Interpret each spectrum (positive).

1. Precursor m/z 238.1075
59.0496 22 C3H7O+
81.0337 15 C5H5O+
82.0653 35 C5H8N+
84.0810 41 C5H10N+
89.0598 21 C4H9O2+
105.0337 19 C7H5O+
107.0493 19 C7H7O+
109.0650 13 C7H9O+
110.0602 14 C6H8NO+
120.0812 27 C8H10N+
122.0602 41 C7H8NO+
127.0394 14 C6H7O3+
130.0866 19 C6H12NO2+
132.0814 19 C9H10N+
134.0967 38 C9H12N+
146.0970 22 C10H12N+ (loss of C2H4O4)
148.1123 64 C10H14N+ (loss of C2H2O4)
159.0443 16 C10H7O2+ (loss of C2H9NO2)
163.0753 23 C10H11O2+ (loss of C2H5NO2)
164.1073 65 C10H14NO+ (loss of C2H2O3)
166.1229 13 C10H16NO+ (loss of C2O3)
175.1233 100
178.0865 31 C10H12NO2+ (loss of C2H4O2)
180.0658 17 C9H10NO3+ (loss of C3H6O)
192.1024 36 C11H14NO2+ (loss of CH2O2)
193.0502 32 C10H9O4+ (loss of C2H7N)
193.0865 14 C11H13O3+ (loss of CH3NO)
194.0822 21 C10H12NO3+ (loss of C2H4O)
197.1288 16
211.1444 56
220.0969 14 C12H14NO3+ (loss of H2O)
220.1335 16
221.0810 14 C12H13O4+ (loss of NH3)
221.1284 21
222.0762 17 C11H12NO4+ (loss of CH4)
238.1070 20 precursor
Assignment: Ion C12H16NO4+, likely [M+H]+ of C12H15NO4; structure open. Estimated probability 0.70. Elutes at 143 s.
Possible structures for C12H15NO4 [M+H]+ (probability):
  CC1OC(=O)Cn2c(C=O)ccc2C(O)C1C, p=8%
  CC1OC(=O)C(n2c(C=O)ccc2CO)C1C, p=4%
  something else, p=88%

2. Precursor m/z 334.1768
70.0655 19 C4H8N+
72.0810 6 C4H10N+
81.0339 3
84.0448 5 C4H6NO+
84.0810 11 C5H10N+
86.0966 19 C5H12N+
104.0532 2
110.0717 4
116.0709 100 C5H10NO2+
117.0743 3
120.0811 52 C8H10N+
121.0846 3
129.1027 7 C6H13N2O+
130.0656 9 C9H8N+
132.0813 3
136.0762 7 C8H10NO+
137.0603 4 C8H9O2+
143.1185 5 C7H15N2O+
147.1132 2
150.0592 2
157.1337 16 C8H17N2O+
166.0867 6 C9H12NO2+
167.0706 4 C9H11O3+
170.0609 3
185.1292 2
187.1085 7 C8H15N2O3+
188.0711 12 C11H10NO2+
188.1480 2
191.1183 16 C11H15N2O+
200.0716 5 C12H10NO2+
205.0979 5 C11H13N2O2+
219.1129 6 C12H15N2O2+
219.1492 7 C13H19N2O+
270.1232 7 C15H16N3O2+ (loss of C2H8O2)
276.1351 2
316.1312 5
Assignment: Tentative composition C17H24N3O4+. Another ion of the same compound would help confirm this. Estimated probability 0.89. Elutes at 124 s.

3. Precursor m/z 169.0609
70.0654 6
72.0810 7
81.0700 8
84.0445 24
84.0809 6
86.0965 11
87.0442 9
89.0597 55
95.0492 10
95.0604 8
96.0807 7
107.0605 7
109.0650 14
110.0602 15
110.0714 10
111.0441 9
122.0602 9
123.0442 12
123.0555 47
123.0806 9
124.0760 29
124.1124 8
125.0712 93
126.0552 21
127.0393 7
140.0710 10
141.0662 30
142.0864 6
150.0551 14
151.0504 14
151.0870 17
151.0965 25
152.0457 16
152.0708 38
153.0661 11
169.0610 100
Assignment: Ion C7H9N2O3+, likely [M+H]+ of C7H8N2O3; structure open. Elutes at 25 s.

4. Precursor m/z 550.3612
57.0340 36 C3H5O+
61.0288 23 C2H5O2+
67.0546 54 C5H7+
69.0703 8 C5H9+
75.0443 30 C3H7O2+
81.0701 74 C6H9+
83.0856 8 C6H11+
85.0285 62 C4H5O2+
86.0965 13
91.0390 62 C3H7O3+
93.0547 100 C3H9O3+
95.0856 71 C7H11+
97.0286 21 C5H5O2+
97.0648 7 C6H9O+
107.0856 10 C8H11+
109.0650 7 C7H9O+
109.1014 27 C8H13+
119.0860 8 C9H11+
121.1014 7 C9H13+
123.1171 27 C9H15+
124.1205 7
127.0393 36 C6H7O3+
134.0968 9
135.1172 8 C10H15+
137.1329 19 C10H17+
145.0499 63 C6H9O4+
149.1325 10 C11H17+
159.1169 7 C12H15+
163.0602 61 C6H11O5+
173.1328 9 C13H17+
180.1023 10 C10H14NO2+
184.0736 25 C9H12O4+•
191.1431 6 C13H19O+
195.1392 8 C12H19O2+
255.1075 11 C9H19O8+
279.2318 46 C18H31O2+
Assignment: Ion C27H52NO10+, likely [M+NH4]+ of C27H48O10; structure open. Another ion of the same compound would help confirm this. Estimated probability 0.70. Elutes at 250 s.

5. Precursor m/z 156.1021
55.0547 1 C4H7+
67.0546 1 C5H7+ (loss of C3H7NO2)
69.0703 2 C5H9+ (loss of C3H5NO2)
70.0655 2 C4H8N+ (loss of C4H6O2)
71.0494 2 C4H7O+ (loss of C4H7NO)
72.0812 2 C4H10N+ (loss of C4H4O2)
78.9973 5
79.0545 1 C6H7+ (loss of C2H7NO2)
81.0701 1 C6H9+ (loss of C2H5NO2)
82.0653 2 C5H8N+ (loss of C3H6O2)
83.0129 2 C4H3O2+ (loss of C4H11N)
83.0494 2 C5H7O+ (loss of C3H7NO)
83.0857 1 C6H11+ (loss of C2H3NO2)
93.0700 3 C7H9+ (loss of CH5NO2)
95.0493 2 C6H7O+ (loss of C2H7NO)
95.0857 2 C7H11+ (loss of CH3NO2)
97.0078 11
97.0285 2 C5H5O2+ (loss of C3H9N)
97.0649 20 C6H9O+ (loss of C2H5NO)
98.0602 2 C5H8NO+ (loss of C3H6O)
99.0442 4 C5H7O2+ (loss of C3H7N)
106.9921 24
110.0602 3 C6H8NO+ (loss of C2H6O)
110.0716 2
110.0966 1 C7H12N+ (loss of CH2O2)
111.0443 5 C6H7O2+ (loss of C2H7N)
111.0807 12 C7H11O+ (loss of CH3NO)
111.9686 2
112.0759 17 C6H10NO+ (loss of C2H4O)
114.0551 1 C5H8NO2+ (loss of C3H6)
125.0029 26
126.9557 2
128.0708 2 C6H10NO2+ (loss of C2H4)
138.0917 6 C8H12NO+ (loss of H2O)
139.0758 18 C8H11O2+ (loss of NH3)
156.1021 100 precursor
Assignment: Composition C8H14NO2+; not identified further. Estimated probability 0.97. Elutes at 54 s.

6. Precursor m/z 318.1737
55.0548 3
74.0062 3
81.0701 6 C6H9+
83.0857 4
88.0218 3
91.8890 4
95.0856 7 C7H11+
97.0649 8 C6H9O+
99.0441 5 C5H7O2+
99.0805 3
105.0701 3
107.0857 6 C8H11+
111.0806 3
115.0757 5 C6H11O2+
121.1014 4
123.0807 5 C8H11O+
125.0600 3
131.0857 3
135.1169 3
137.0965 3
143.0861 3
157.1013 4
163.0753 3
169.1045 3
171.1171 5 C13H15+
205.0862 3
212.1469 43 C12H22NS+
213.1509 5
213.1645 5
249.1849 14
258.1524 100 C13H24NO2S+ (loss of C2H4O2)
259.1559 18
260.1477 3
272.1679 23 C14H26NO2S+ (loss of CH2O2)
273.1716 4
318.1735 32 precursor
Assignment: Ion C15H28NO4S+, likely [M+H]+ of C15H27NO4S; structure open. Class: Carboxylic acids and derivatives. Estimated probability 0.76. Elutes at 238 s.

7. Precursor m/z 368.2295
70.0654 5 C4H8N+
72.0811 11 C4H10N+
81.0338 3
83.0605 2
84.0809 5 C5H10N+
86.0965 5 C5H12N+
110.0715 100 C5H8N3+
111.0748 4
114.0915 3
116.0708 3
117.0550 3
120.0810 4 C8H10N+
136.0623 3
136.0762 4
138.0666 8 C6H8N3O+
152.0709 2
162.0775 5 C7H8N5+
164.1185 25 C9H14N3+
166.0613 3
188.0570 3
192.1137 4
206.0676 2
207.1130 6 C11H15N2O2+
209.1401 50 C10H17N4O+
210.1438 6
223.1558 3
231.1709 3
234.0621 3
237.1348 32 C11H17N4O2+
238.1378 4
252.0729 33
253.0768 2
255.1454 3
368.2294 11 precursor
Assignment: Ion C17H30N5O4+, likely [M+H]+ of C17H29N5O4; structure open. Estimated probability 0.97. Elutes at 48 s.
Possible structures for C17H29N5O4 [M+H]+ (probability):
  CCC(C)C(NC(=O)C(NC(=O)C(N)Cc1cnc[nH]1)C(C)C)C(=O)O, p=17%
  CC(C)CC(NC(=O)C(NC(=O)C(N)Cc1cnc[nH]1)C(C)C)C(=O)O, p=6%
  something else, p=77%

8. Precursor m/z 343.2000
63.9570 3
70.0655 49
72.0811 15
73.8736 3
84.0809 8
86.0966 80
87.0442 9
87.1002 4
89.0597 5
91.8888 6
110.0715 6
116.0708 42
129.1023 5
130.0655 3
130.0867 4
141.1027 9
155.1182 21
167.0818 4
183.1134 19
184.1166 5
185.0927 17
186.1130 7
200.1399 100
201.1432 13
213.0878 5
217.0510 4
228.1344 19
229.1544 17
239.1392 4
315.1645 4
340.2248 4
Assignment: Small ions: 155.1182 C8H15N2O+, 141.1027 C7H13N2O+, 116.0708 C5H10NO2+, 110.0715 C5H8N3+, 87.0442 C4H7O2+, 86.0966 C5H12N+, 84.0809 C5H10N+, 72.0811 C4H10N+, 70.0655 C4H8N+. Possible markers: 86.0966 (leucine or isoleucine immonium), 70.0655 (proline immonium). Formula: undetermined. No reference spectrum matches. Elutes at 75 s.

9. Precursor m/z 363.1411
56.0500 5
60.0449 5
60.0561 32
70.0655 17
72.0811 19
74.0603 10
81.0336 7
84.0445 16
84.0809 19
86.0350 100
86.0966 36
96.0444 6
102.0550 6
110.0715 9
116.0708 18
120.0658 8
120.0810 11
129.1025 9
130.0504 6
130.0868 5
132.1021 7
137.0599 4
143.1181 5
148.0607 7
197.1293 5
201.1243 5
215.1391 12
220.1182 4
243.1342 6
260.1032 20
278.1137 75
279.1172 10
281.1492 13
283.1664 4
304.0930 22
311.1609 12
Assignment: Small ions: 148.0607 C5H10NO4+, 132.1021 C6H14NO2+, 130.0504 C5H8NO3+, 129.1025 C6H13N2O+, 120.0810 C8H10N+, 120.0658 C4H10NO3+, 116.0708 C5H10NO2+, 110.0715 C5H8N3+, 102.0550 C4H8NO2+, 96.0444 C5H6NO+, 86.0966 C5H12N+, 84.0809 C5H10N+, 84.0445 C4H6NO+, 81.0336 C5H5O+, 74.0603 C3H8NO+, 72.0811 C4H10N+, 70.0655 C4H8N+, 60.0449 C2H6NO+, 56.0500 C3H6N+. Possible markers: 86.0966 (leucine or isoleucine immonium), 84.0809 (lysine or pipecolate immonium), 84.0445 (glutamate or glutamine fragment). Ranked ion formulas (unconfirmed): C15H19N6O5+, score 0.41. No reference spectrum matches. Elutes at 38 s.

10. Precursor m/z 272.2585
57.0704 7 C4H9+
62.9821 7
69.0703 3
71.0858 3
81.0701 5 C6H9+
83.0857 4
86.0602 8
88.0758 7
90.9768 5
93.0547 3
95.0855 10 C7H11+
97.0649 4
97.1012 4
100.0757 15
106.0863 3
109.1013 4 C8H13+
111.0440 3
111.0807 3
113.0599 4
119.0860 3
121.1015 4 C9H13+
123.0807 3
123.1172 3
133.1014 3
193.1596 3
195.1380 4
201.0549 6
208.2061 4 C14H26N+ (loss of C2H8O2)
212.2377 4
228.1960 4
236.2010 4
237.1841 3
254.2115 12
254.2480 100 C16H32NO+ (loss of H2O)
255.2515 21
272.2585 33 precursor
Assignment: Composition C16H34NO2+; not identified further. This scan alone may not settle the call. Estimated probability 0.98. Elutes at 261 s.

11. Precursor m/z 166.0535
56.0500 21 C3H6N+
70.0654 10 C4H8N+ (loss of CH4O3S)
72.0810 10 C4H10N+ (loss of CH2O3S)
74.0239 100 C2H4NO2+ (loss of C3H8OS)
75.0265 23
80.0496 5 C5H6N+ (loss of H6O3S)
84.0809 38 C5H10N+ (loss of H2O3S)
84.9598 7
86.0965 29 C5H12N+ (loss of SO3)
87.0441 5 C4H7O2+ (loss of CH5NOS)
90.0550 5 C3H8NO2+ (loss of C2H4OS)
95.0492 5
95.0604 7
96.0444 23 C5H6NO+ (loss of H6O2S)
102.0550 18 C4H8NO2+ (loss of CH4OS)
103.0390 4 C4H7O3+ (loss of CH5NS)
120.0810 10
121.0887 6
122.0603 6
123.0442 14
123.0678 7
124.0509 27
129.1025 19
130.0866 27
142.0614 16
147.1130 18
148.0759 9
149.0269 15 C5H9O3S+ (loss of NH3)
149.0459 48
150.0550 27
Assignment: Tentatively Methionine sulfoxide, C[S+]([O-])CCC(N)C(=O)O (C5H11NO3S, [M+H]+). Class: Carboxylic acids and derivatives. Estimated probability 0.58. Elutes at 18 s.
Possible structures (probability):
  Methionine sulfoxide, C[S+]([O-])CCC(N)C(=O)O as [M+H]+, p=58%
  2-amino-4-[hydroxy(methyl)sulfonio]butanoate, C[S+](O)CCC(N)C(=O)O as [M]+, p=5%
  something else, p=37%

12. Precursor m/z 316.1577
69.0702 9 C5H9+
81.0701 4
86.0964 3
93.0699 4 C7H9+
95.0856 3
97.0649 2
99.0441 2
100.0216 4
107.0857 3
112.0217 3
132.0119 4 C4H6NO2S+
135.1169 3
137.0600 7 C8H9O2+
145.0195 6
146.0274 9 C5H8NO2S+
149.0598 3
158.0271 23 C6H8NO2S+
184.1157 5 C10H18NS+
201.0552 34
210.1315 15 C12H20NS+
211.1344 2
212.2011 7 C13H26NO+
229.1340 16
255.1492 3
256.1367 100 C13H22NO2S+ (loss of C2H4O2)
257.1282 6
257.1400 13
258.1320 3
263.1644 3
270.1524 22 C14H24NO2S+ (loss of CH2O2)
271.1434 7
271.1560 3
285.1237 3
289.1549 8
299.1385 6
316.1578 36 precursor
Assignment: Ion C15H26NO4S+, likely [M+H]+ of C15H25NO4S; structure open. This scan alone may not settle the call. Estimated probability 0.72. Elutes at 224 s.

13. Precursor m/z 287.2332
60.0813 5 C3H10N+
69.0702 2 C5H9+
70.0655 10 C4H8N+
71.0859 3 C5H11+
72.0811 13 C4H10N+
75.0556 3 C2H7N2O+
84.0809 19 C5H10N+
85.0843 1
86.0966 29 C5H12N+
87.0999 2
99.0442 1
99.0805 2 C6H11O+
116.0709 29 C5H10NO2+
116.1071 2 C6H14NO+
117.0742 4
118.0864 2 C5H12NO2+
120.0811 3 C8H10N+
128.1074 6 C7H14NO+
129.0662 3 C5H9N2O2+
129.1026 39 C6H13N2O+
130.0867 28 C6H12NO2+
130.1229 1
132.1023 8 C6H14NO2+
143.1183 27 C7H15N2O+
144.1216 3
157.0973 8 C7H13N2O2+
171.1130 5 C8H15N2O2+
173.1287 1
182.1542 1
189.1603 3 C9H21N2O2+ (loss of C6H10O)
192.1022 1
201.1239 2
228.1599 4 C12H22NO3+ (loss of C3H9N)
241.0827 1
243.0657 1
287.2332 100 precursor
Assignment: Ion C15H31N2O3+, likely [M+H]+ of C15H30N2O3; structure open. Estimated probability 0.81. Elutes at 124 s.

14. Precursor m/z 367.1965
70.0654 61 C4H8N+
72.0811 38 C4H10N+
74.0603 10 C3H8NO+
81.0337 12 C5H5O+
84.0446 21 C4H6NO+
84.0809 49 C5H10N+
86.0966 100 C5H12N+
87.0999 11
110.0715 22 C5H8N3+
116.0707 31 C5H10NO2+
120.0810 53 C8H10N+
126.0917 8 C7H12NO+
129.1026 26 C6H13N2O+
130.0866 14 C6H12NO2+
136.0760 26 C8H10NO+
137.0601 65 C8H9O2+
138.0632 10
155.0429 32 C4H8N2NaO3+
157.1340 12 C8H17N2O+
165.0554 9 C9H9O3+
167.0705 65 C9H11O3+
173.0838 10 C11H11NO+•
177.0550 19 C10H9O3+
182.0816 11 C9H12NO3+
204.1246 8
210.1127 8 C11H16NO3+
233.1646 13 C14H21N2O+
239.1511 13 C11H19N4O2+
254.1113 43 C9H17N3NaO4+
263.1029 10
268.1269 38 C10H19N3NaO4+ (loss of C5H9NO)
269.1102 12 C10H18N2NaO5+ (loss of C5H10N2)
298.3543 8
335.1232 7
363.1649 7
367.1952 85 precursor
Assignment: Ion C15H28N4NaO5+, likely [M+Na]+ of C15H28N4O5; structure open. This scan alone may not settle the call. Estimated probability 0.84. Elutes at 128 s.

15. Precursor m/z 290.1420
74.0062 2
81.0701 3
93.0700 2
95.0856 3
97.0650 2
99.0441 4
101.0598 2
107.0856 3
109.0651 3
109.1013 5 C8H13+
119.0859 2
121.1014 2
131.0858 2
133.1016 4
135.0807 3
137.0965 2
145.1015 2
147.1172 5 C11H15+
158.0999 2
166.0863 22 C9H12NO2+
169.0862 3
173.1327 3
184.1159 26 C10H18NS+
185.1190 4
190.0865 2
215.1434 3
219.1382 3
230.1210 100 C11H20NO2S+ (loss of C2H4O2)
231.1247 10
232.1172 2
244.1366 23 C12H22NO2S+ (loss of CH2O2)
245.1399 3
255.1590 3
273.1836 4
290.1421 38 precursor
Assignment: Tentative composition C13H24NO4S+. Estimated probability 0.63. Elutes at 205 s.

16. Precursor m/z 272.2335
68.0949 2
69.0703 4
70.0655 5 C4H8N+
72.0811 6 C4H10N+
73.8817 2
74.0968 9 C4H12N+
84.0445 4 C4H6NO+
84.0809 9 C5H10N+
84.9598 4
86.0601 2
86.0965 6 C5H12N+
87.0442 5 C4H7O2+
95.0494 3
114.0914 4 C6H12NO+
116.0708 6 C5H10NO2+
128.1072 100 C7H14NO+
129.1027 5 C6H13N2O+
129.1106 10
142.1228 9 C8H16NO+
143.8953 2
157.0493 3
174.9012 2
180.0857 3
184.1810 3
191.0706 3
192.9113 9
194.9441 3
195.1945 2
199.0608 3
209.0813 5
213.1236 4
221.9129 3
230.8900 3
243.2681 3
248.9010 4
272.2333 51 precursor
Assignment: Tentative composition C14H30N3O2+. Estimated probability 0.51. Elutes at 95 s.
